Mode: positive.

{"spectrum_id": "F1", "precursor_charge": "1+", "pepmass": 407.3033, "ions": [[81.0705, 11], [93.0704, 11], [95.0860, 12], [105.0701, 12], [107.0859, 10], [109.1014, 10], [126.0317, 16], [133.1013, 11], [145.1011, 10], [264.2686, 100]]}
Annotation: Fragments with one fitting formula: 109.1014 C8H13+, 107.0859 C8H11+, 105.0701 C8H9+, 95.0860 C7H11+, 93.0704 C7H9+, 81.0705 C6H9+. Formula: undetermined. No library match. Elutes at 9.0 min.

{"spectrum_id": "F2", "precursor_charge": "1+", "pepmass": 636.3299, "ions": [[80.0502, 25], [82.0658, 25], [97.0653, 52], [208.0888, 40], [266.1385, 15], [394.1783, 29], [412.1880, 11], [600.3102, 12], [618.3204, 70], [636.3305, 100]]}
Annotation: Neutral losses: H2O to 618.3204, 2 H2O to 600.3102. Formula candidates: C33H51NO9P+ (100% of fragment height). The first would be C33H50NO9P as [M+H]+. If C33H51NO9P+: peaks explained: 618.3204 C33H49NO8P+, 600.3102 C33H47NO7P+, 412.1880 C20H31NO6P+, 394.1783 C20H29NO5P+, 266.1385 C14H20NO4+, 97.0653 C6H9O+, 82.0658 C5H8N+, 80.0502 C5H6N+. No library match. Elutes at 9.4 min.

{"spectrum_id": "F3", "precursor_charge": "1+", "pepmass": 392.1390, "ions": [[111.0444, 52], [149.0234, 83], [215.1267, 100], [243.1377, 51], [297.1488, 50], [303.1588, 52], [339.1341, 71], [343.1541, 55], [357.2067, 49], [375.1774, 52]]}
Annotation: Fragments with one fitting formula: 111.0444 C6H7O2+. Formula: undetermined. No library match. Elutes at 9.4 min.

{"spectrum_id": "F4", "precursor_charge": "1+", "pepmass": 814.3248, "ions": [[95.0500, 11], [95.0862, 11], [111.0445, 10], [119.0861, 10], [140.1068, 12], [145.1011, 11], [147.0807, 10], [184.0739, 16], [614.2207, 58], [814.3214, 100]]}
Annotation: Fragments with one fitting formula: 119.0861 C9H11+, 111.0445 C6H7O2+, 95.0862 C7H11+. Formula: undetermined. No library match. Elutes at 9.8 min.

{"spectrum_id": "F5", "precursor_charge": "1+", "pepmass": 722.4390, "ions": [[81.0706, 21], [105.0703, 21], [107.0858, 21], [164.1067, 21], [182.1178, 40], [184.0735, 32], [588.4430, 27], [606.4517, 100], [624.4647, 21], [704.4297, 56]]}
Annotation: Neutral losses: H2O to 704.4297, H3PO4 to 624.4647. Fragments with one fitting formula: 107.0858 C8H11+, 105.0703 C8H9+, 81.0706 C6H9+. Formula candidates: C40H65ClNO8+ (91% of fragment height). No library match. Elutes at 9.8 min.

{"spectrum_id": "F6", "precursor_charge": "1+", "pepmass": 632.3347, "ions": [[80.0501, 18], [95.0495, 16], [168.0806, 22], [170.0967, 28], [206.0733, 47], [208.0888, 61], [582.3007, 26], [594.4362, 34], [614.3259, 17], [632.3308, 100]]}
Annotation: Neutral losses: H2O to 614.3259. Fragments with one fitting formula: 170.0967 C12H12N+, 95.0495 C6H7O+, 80.0501 C5H6N+. Formula: undetermined. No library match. Elutes at 9.8 min.

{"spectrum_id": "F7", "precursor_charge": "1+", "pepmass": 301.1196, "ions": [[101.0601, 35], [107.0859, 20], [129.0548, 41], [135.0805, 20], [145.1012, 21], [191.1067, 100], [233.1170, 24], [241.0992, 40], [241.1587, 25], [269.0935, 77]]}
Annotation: Best ion formula, uncertain: C16H22KO3+. Another ion of the same compound would help confirm this. Estimated probability 0.83. Elutes at 10.0 min.
Annotated peaks: 101.0601 C5H9O2+; 107.0859 C8H11+ (loss of C8H11KO3); 129.0548 C6H9O3+ (loss of C10H13K); 135.0805 C9H11O+ (loss of C7H11KO2); 191.1067 C12H15O2+ (loss of C4H7KO); 233.1170 C14H17O3+ (loss of C2H5K); 241.0992 C14H18KO+ (loss of C2H4O2); 269.0935 C15H18KO2+ (loss of CH4O)

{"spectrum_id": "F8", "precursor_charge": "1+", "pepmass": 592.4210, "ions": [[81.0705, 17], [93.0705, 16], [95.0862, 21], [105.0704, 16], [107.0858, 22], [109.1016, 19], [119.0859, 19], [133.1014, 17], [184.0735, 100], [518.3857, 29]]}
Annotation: Fragments with one fitting formula: 119.0859 C9H11+, 109.1016 C8H13+, 107.0858 C8H11+, 105.0704 C8H9+, 95.0862 C7H11+, 93.0705 C7H9+, 81.0705 C6H9+. Formula: undetermined. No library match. Elutes at 10.2 min.

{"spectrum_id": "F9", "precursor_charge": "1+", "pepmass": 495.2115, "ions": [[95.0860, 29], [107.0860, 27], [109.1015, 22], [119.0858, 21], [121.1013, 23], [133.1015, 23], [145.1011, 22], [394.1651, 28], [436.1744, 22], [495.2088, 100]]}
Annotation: Fragments with one fitting formula: 121.1013 C9H13+, 119.0858 C9H11+, 109.1015 C8H13+, 107.0860 C8H11+, 95.0860 C7H11+. Formula candidates: C27H31N2O7+ (95% of fragment height). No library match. Elutes at 10.4 min.

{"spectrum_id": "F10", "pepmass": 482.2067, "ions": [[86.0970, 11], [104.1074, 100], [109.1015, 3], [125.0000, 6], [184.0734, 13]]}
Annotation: Fragments with one fitting formula: 104.1074 C5H14NO+, 86.0970 C5H12N+. Often a marker: 104.1074 (choline); isomers are possible. Formula: undetermined. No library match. Elutes at 10.4 min.

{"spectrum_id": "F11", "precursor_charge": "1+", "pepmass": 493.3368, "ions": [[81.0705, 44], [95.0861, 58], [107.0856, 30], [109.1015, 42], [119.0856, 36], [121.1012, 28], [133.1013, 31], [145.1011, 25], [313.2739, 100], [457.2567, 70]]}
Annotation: Neutral losses: C6H12O6 to 313.2739. Fragments with one fitting formula: 121.1012 C9H13+, 119.0856 C9H11+, 109.1015 C8H13+, 107.0856 C8H11+, 95.0861 C7H11+, 81.0705 C6H9+. Formula: undetermined. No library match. Elutes at 10.6 min.

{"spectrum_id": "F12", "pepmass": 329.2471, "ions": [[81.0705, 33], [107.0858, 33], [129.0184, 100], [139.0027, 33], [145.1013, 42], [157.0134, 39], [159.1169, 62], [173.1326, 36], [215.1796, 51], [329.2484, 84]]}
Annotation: Composition C22H33O2+; not identified further. Estimated probability 0.99. Elutes at 10.8 min.
Annotated peaks: 81.0705 C6H9+; 107.0858 C8H11+; 159.1169 C12H15+ (loss of C10H18O2); 173.1326 C13H17+ (loss of C9H16O2); 215.1796 C16H23+ (loss of C6H10O2); 329.2484 C22H33O2+ precursor

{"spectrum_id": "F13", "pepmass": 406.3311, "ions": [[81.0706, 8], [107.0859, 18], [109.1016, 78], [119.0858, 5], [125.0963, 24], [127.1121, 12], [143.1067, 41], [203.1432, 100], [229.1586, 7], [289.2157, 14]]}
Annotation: C25H44NO3+; most likely C25H40O3 as [M+NH4]+. No structure assigned. Estimated probability 0.86. Elutes at 11.2 min.
Annotated peaks: 81.0706 C6H9+; 107.0859 C8H11+; 109.1016 C8H13+; 119.0858 C9H11+; 125.0963 C8H13O+; 127.1121 C8H15O+; 143.1067 C8H15O2+; 203.1432 C14H19O+

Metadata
Source given for the study: environmental samples
Instrument: Q Exactive
Preparation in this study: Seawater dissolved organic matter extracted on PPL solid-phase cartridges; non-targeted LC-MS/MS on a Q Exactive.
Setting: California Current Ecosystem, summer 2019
Extract: PPL solid-phase extraction
Material: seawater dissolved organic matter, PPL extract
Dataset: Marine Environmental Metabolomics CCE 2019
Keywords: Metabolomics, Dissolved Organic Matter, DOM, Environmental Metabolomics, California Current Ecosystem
